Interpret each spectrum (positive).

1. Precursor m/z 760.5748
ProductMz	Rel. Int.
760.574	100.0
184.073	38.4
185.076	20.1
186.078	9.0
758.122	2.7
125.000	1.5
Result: Likely the lipid PC 34:2 (C42H80NO8P, [M+H]+). The selected precursor is its M+2 isotope peak. Confidence 0.87. tR 6.4 min.

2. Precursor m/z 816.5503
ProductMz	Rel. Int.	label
816.552	100.0	C45H80NNaO8P+ (precursor)
757.477	13.8	C42H71NaO8P+
633.485	12.4
184.074	1.8
804.551	1.7
611.502	1.1
146.982	0.7	C2H5NaO4P+
805.561	0.5
Result: Likely formula C45H80NO8P ([M+Na]+, ion C45H80NNaO8P+). Likely class: Glycerophospholipids. Confidence 0.87. tR 6.2 min.

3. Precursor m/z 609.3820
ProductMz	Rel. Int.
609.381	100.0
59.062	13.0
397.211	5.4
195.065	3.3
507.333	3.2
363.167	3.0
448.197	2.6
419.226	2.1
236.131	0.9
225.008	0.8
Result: Tentative composition C36H54N2O4P+. This ion alone may not settle the call. tR 5.7 min.

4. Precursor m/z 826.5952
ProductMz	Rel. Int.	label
808.585	100.0	C46H83NO8P+
826.594	92.8	C46H85NO9P+ (precursor)
184.073	29.4	C5H15NO4P+
767.461	5.4
643.468	4.9	C36H68O7P+
Result: Likely formula C46H84NO9P ([M+H]+, ion C46H85NO9P+). Likely class: Glycerophospholipids. A better scan would help confirm this. Confidence 0.79. tR 5.7 min.

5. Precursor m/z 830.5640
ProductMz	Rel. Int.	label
830.566	100.0	C46H82NNaO8P+ (precursor)
771.493	17.5	C43H73NaO8P+
647.500	16.3
625.518	1.6
146.982	0.9	C2H5NaO4P+
827.888	0.7
Result: Likely formula C46H82NO8P ([M+Na]+, ion C46H82NNaO8P+). Likely class: Glycerophospholipids. Confidence 0.74. tR 6.6 min.

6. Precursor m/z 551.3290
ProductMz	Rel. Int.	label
551.327	100.0	C34H48O4P+ (precursor)
439.202	84.5	C26H32O4P+
495.264	58.1	C30H40O4P+
383.140	34.1	C22H24O4P+
327.078	22.1	C18H16O4P+
Result: [M+H]+ of C34H47O4P; best candidate, uncertain: bis(2,4-ditert-butylphenyl) phenyl phosphate, CC(C)(C)c1ccc(OP(=O)(Oc2ccccc2)Oc2ccc(C(C)(C)C)cc2C(C)(C)C)c(C(C)(C)C)c1. Confidence 0.55. tR 5.7 min.
Candidates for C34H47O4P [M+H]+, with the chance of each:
- bis(2,4-ditert-butylphenyl) phenyl phosphate, CC(C)(C)c1ccc(OP(=O)(Oc2ccccc2)Oc2ccc(C(C)(C)C)cc2C(C)(C)C)c(C(C)(C)C)c1, p=0.55
- something else, p=0.45

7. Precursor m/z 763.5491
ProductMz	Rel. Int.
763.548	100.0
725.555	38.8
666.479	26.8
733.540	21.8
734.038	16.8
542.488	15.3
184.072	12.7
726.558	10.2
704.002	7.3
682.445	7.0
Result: Neutral losses: CH2O to 733.540. tR 5.9 min.

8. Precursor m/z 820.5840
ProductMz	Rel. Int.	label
820.582	100.0	C47H83NO8P+ (precursor)
184.073	16.2	C5H15NO4P+
761.453	2.4
198.088	2.1	C6H17NO4P+
812.572	1.0
Result: Tentative composition C47H83NO8P+. tR 6.2 min.

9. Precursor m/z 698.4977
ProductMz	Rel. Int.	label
681.473	100.0	C42H65O7+
698.499	46.4	C42H68NO7+ (precursor)
119.086	27.1	C9H11+
547.397	4.7	C33H55O6+
413.327	3.5
561.377	2.1
Result: Tentative composition C42H68NO7+. Confidence 0.58. tR 6.2 min.
Candidates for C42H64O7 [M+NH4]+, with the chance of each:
- CCCCCCCCCCCCCCCCCC(=O)OCC(O)C1OC(c2ccc(C)c(C)c2)OC2COC(c3ccc(C)c(C)c3)OC21, p=0.14
- something else, p=0.86

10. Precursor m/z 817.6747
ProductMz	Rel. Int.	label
817.677	100.0	C46H94N2O7P+ (precursor)
184.073	33.6	C5H15NO4P+
758.514	15.0
465.345	8.8	C23H50N2O5P+
799.669	4.1	C46H92N2O6P+
634.526	2.7
757.509	1.1
634.613	0.9
758.597	0.8
Result: Likely the lipid SM 41:1;O3 (C46H93N2O7P, [M+H]+). Confidence 0.75. tR 7.4 min.

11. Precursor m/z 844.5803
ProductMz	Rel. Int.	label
844.579	100.0	C47H84NNaO8P+ (precursor)
785.507	15.8	C44H75NaO8P+
661.517	11.4
761.585	3.0
184.073	1.3
773.585	1.2
639.529	1.1
146.981	0.7	C2H5NaO4P+
760.583	0.5
Result: Tentative composition C47H84NNaO8P+. tR 6.8 min.

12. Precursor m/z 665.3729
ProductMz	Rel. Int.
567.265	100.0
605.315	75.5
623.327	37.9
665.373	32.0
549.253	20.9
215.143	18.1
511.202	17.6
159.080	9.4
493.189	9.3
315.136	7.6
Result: Neutral losses: C3H6 to 623.327. Tentative formulas, best first: C36H59O7P2+, score 0.29. tR 7.3 min.

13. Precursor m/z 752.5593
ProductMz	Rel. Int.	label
752.559	100.0	C43H79NO7P+ (precursor)
184.073	26.7	C5H15NO4P+
580.537	10.9
579.535	1.2	C37H71O4+
693.505	1.2
569.509	0.8
526.329	0.8
Result: Tentative composition C43H79NO7P+. Likely class: Glycerophospholipids. Confidence 0.81. tR 6.3 min.

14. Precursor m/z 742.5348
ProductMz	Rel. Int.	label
742.537	100.0	C39H78NNaO8P+ (precursor)
699.494	10.7	C37H73NaO8P+
601.517	10.4	C37H70NaO4+
579.535	8.6
164.008	5.3	C2H8NNaO4P+
184.074	1.4
120.967	1.1
429.239	1.0	C20H39NaO6P+
619.526	0.7	C37H72NaO5+
Result: Tentative composition C39H78NNaO8P+. Likely class: Glycerophospholipids. Confidence 0.87. tR 7.4 min.

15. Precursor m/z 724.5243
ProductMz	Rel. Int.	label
724.525	100.0	C41H75NO7P+ (precursor)
361.272	42.0	C23H37O3+
364.259	22.7	C18H39NO4P+
583.507	5.5	C39H67O3+
706.519	2.5	C41H73NO6P+
266.284	1.8	C18H36N+
484.282	1.6
269.222	1.3
665.517	1.2
203.179	1.2
Result: A weak lead: PE O-36:5, C41H74NO7P, [M+H]+. Confidence 0.59. tR 6.7 min.

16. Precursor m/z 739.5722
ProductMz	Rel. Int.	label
739.570	100.0	C40H81N2NaO6P+ (precursor)
680.497	35.7	C37H72NNaO6P+
556.505	21.2
737.186	0.8
146.981	0.8
Result: Likely formula C40H81N2O6P ([M+Na]+, ion C40H81N2NaO6P+). Confidence 0.89. tR 6.2 min.

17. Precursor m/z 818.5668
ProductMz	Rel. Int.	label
818.568	100.0	C45H82NNaO8P+ (precursor)
759.492	12.1	C42H73NaO8P+
635.499	11.7
184.073	4.9
806.567	2.6
613.515	0.8
807.571	0.7
747.497	0.6	C41H73NaO8P+
185.076	0.6
146.982	0.6	C2H5NaO4P+
Result: Likely formula C45H82NO8P ([M+Na]+, ion C45H82NNaO8P+). Likely class: Glycerophospholipids. A better scan would help confirm this. Confidence 0.76. tR 6.6 min.

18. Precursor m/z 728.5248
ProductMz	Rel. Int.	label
669.494	100.0
669.450	70.6	C35H67NaO8P+
545.455	39.1
545.500	37.7
544.500	24.5
668.490	19.3
523.473	17.5
184.073	16.3
146.982	15.1	C2H5NaO4P+
543.493	10.8
Result: Tentative composition C38H76NNaO8P+. This ion alone may not settle the call. Confidence 0.66. tR 6.1 min.

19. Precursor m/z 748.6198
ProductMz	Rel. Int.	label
748.620	100.0	C42H87NO7P+ (precursor)
184.073	26.1	C5H15NO4P+
607.565	20.5	C39H75O4+
Result: A weak lead: PC O-34:0, C42H86NO7P, [M+H]+. Confidence 0.68. tR 8.0 min.

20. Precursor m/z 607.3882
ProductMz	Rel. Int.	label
607.391	100.0	C38H56O4P+ (precursor)
495.267	72.7	C30H40O4P+
551.329	48.7	C34H48O4P+
439.204	24.6	C26H32O4P+
383.141	9.7	C22H24O4P+
327.079	4.9
Result: Likely formula C38H55O4P ([M+H]+, ion C38H56O4P+). Likely class: Organic phosphoric acids and derivatives. Confidence 0.87. tR 7.7 min.
Candidates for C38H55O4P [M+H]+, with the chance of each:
- CC(C)(C)c1ccc(OP(=O)(Oc2ccc(C(C)(C)C)cc2C(C)(C)C)Oc2ccc(C(C)(C)C)cc2C(C)(C)C)cc1 (in silico), p=0.16
- (2-tert-butylphenyl) bis(2,4-ditert-butylphenyl) phosphate, CC(C)(C)c1ccc(OP(=O)(Oc2ccccc2C(C)(C)C)Oc2ccc(C(C)(C)C)cc2C(C)(C)C)c(C(C)(C)C)c1, p=0.04
- something else, p=0.80

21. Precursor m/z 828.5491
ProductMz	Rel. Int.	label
828.552	100.0	C46H80NNaO8P+ (precursor)
645.484	16.4
769.478	16.3	C43H71NaO8P+
810.600	4.3
623.503	1.5
184.073	1.2
146.981	0.8	C2H5NaO4P+
Result: Likely formula C46H80NO8P ([M+Na]+, ion C46H80NNaO8P+). Likely class: Glycerophospholipids. Confidence 0.87. tR 6.1 min.

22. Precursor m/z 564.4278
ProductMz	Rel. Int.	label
547.402	100.0	C30H59O6S+
564.430	68.0	C30H62NO6S+ (precursor)
120.995	37.0	C3H5O3S+
193.016	29.3	C6H9O5S+
289.181	22.7
379.215	17.9	C18H35O6S+
361.205	11.8
211.027	8.0	C6H11O6S+
169.196	3.7
102.985	3.5
Result: [M+NH4]+ of C30H58O6S; a weak lead is Propanoic acid, 3,3'-sulfonylbis-, didodecyl ester, CCCCCCCCCCCCOC(=O)CCS(=O)(=O)CCC(=O)OCCCCCCCCCCCC or something close to it. Confidence 0.61. tR 5.9 min.
Candidates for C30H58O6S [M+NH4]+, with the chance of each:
- Propanoic acid, 3,3'-sulfonylbis-, didodecyl ester, CCCCCCCCCCCCOC(=O)CCS(=O)(=O)CCC(=O)OCCCCCCCCCCCC, p=0.61
- something else, p=0.39

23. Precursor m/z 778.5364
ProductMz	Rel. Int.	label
778.536	100.0	C42H78NNaO8P+ (precursor)
719.463	14.3	C39H69NaO8P+
595.470	11.7
573.490	3.8
146.981	1.9	C2H5NaO4P+
726.559	0.7
184.074	0.6
Result: Tentative composition C42H78NNaO8P+. Likely class: Glycerophospholipids. Confidence 0.51. tR 5.9 min.

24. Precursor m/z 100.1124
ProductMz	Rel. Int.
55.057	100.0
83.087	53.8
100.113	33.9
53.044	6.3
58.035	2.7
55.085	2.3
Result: Ion formula C6H14N+; adduct and structure open. A better scan would help confirm this. Some main peaks are unassigned, so the spectrum may be mixed. tR 8.0 min.

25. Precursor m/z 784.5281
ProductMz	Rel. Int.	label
219.174	100.0	C15H23O+
784.530	60.4	C48H70N3O6+ (precursor)
184.072	9.7	C7H10N3O3+
725.454	7.4	C45H61N2O6+
601.476	4.1
766.573	3.8
664.264	2.5
Result: Likely formula C48H69N3O6 ([M+H]+, ion C48H70N3O6+). Likely class: Benzene and substituted derivatives. Confidence 0.74. tR 5.7 min.
Candidates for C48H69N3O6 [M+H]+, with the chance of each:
- Irganox 3114, CC(C)(C)c1cc(Cn2c(=O)n(Cc3cc(C(C)(C)C)c(O)c(C(C)(C)C)c3)c(=O)n(Cc3cc(C(C)(C)C)c(O)c(C(C)(C)C)c3)c2=O)cc(C(C)(C)C)c1O, p=0.30
- something else, p=0.70

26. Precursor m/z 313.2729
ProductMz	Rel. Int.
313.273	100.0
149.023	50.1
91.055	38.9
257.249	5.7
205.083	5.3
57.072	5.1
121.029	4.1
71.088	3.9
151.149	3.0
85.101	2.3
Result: Ion formula C19H37O3+; adduct and structure open. A better scan would help confirm this. tR 8.0 min.

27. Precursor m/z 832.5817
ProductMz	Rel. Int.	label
832.582	100.0	C46H84NNaO8P+ (precursor)
773.508	17.8	C43H75NaO8P+
649.516	16.4
627.534	1.6
146.981	0.9	C2H5NaO4P+
184.073	0.8
829.901	0.6
810.602	0.5
Result: Likely formula C46H84NO8P ([M+Na]+, ion C46H84NNaO8P+). Likely class: Glycerophospholipids. Confidence 0.80. tR 7.0 min.

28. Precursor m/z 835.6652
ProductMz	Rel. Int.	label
835.667	100.0	C47H93N2NaO6P+ (precursor)
776.594	26.8	C44H84NNaO6P+
652.601	14.5
832.979	0.8
Result: Likely the lipid SM 42:2;O2 (C47H93N2O6P, [M+Na]+). Confidence 0.82. tR 7.9 min.

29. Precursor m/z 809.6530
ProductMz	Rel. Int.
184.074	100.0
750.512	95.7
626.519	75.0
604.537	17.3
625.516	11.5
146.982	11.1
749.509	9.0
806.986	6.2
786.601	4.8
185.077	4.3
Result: Tentative composition C47H90N2O6P+. A better scan would help confirm this. tR 7.1 min.

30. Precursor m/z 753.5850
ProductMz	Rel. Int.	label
753.588	100.0	C41H83N2NaO6P+ (precursor)
694.514	31.1	C38H74NNaO6P+
570.521	19.0
Result: Likely the lipid SM 36:1;O2 (C41H83N2O6P, [M+Na]+). Confidence 0.82. tR 6.6 min.

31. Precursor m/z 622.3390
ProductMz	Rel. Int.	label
605.314	100.0	C33H51O6P2+
549.251	27.8	C29H43O6P2+
493.188	15.9	C25H35O6P2+
335.176	13.3
437.126	8.4	C21H27O6P2+
271.205	5.0	C19H27O+
279.114	4.0
381.066	2.9
215.142	2.1
Result: Likely Bis (2,4-di-tert-butylphenyl) pentaerythritol diphosphite, CC(C)(C)c1ccc(OP2OCC3(CO2)COP(Oc2ccc(C(C)(C)C)cc2C(C)(C)C)OC3)c(C(C)(C)C)c1 (C33H50O6P2, [M+NH4]+). Confidence 0.71. tR 7.3 min.
Candidates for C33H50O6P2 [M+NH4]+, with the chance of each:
- Bis (2,4-di-tert-butylphenyl) pentaerythritol diphosphite, CC(C)(C)c1ccc(OP2OCC3(CO2)COP(Oc2ccc(C(C)(C)C)cc2C(C)(C)C)OC3)c(C(C)(C)C)c1, p=0.71
- something else, p=0.29

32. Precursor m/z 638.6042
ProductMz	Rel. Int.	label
638.607	100.0	C40H80NO4+ (precursor)
311.295	16.1	C20H39O2+
283.264	15.6	C18H35O2+
603.524	3.9
621.310	1.8
509.186	0.8
339.288	0.7	C21H39O3+
620.584	0.6
340.291	0.5
621.535	0.5
Result: Tentative composition C40H80NO4+. Confidence 0.87. tR 7.8 min.

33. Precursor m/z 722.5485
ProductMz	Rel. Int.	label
722.549	100.0	C40H78NNaO6P+ (precursor)
520.509	11.7
502.497	10.9
693.010	7.5
693.512	4.5
682.448	3.5
462.799	2.4
280.264	2.0	C18H34NO+
503.504	1.8
521.511	1.7
Result: Tentative composition C40H78NNaO6P+. This ion alone may not settle the call. Confidence 0.85. tR 5.9 min.

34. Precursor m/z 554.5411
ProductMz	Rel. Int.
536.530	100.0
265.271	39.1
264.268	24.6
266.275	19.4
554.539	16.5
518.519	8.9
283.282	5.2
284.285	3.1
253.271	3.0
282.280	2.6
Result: Tentative composition C35H70NO3+. The selected precursor is its M+2 isotope peak. tR 7.2 min.

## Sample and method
Organism or sample type: Ovis aries
Treatment: untreated control
Dose: none
Material: plasma
Data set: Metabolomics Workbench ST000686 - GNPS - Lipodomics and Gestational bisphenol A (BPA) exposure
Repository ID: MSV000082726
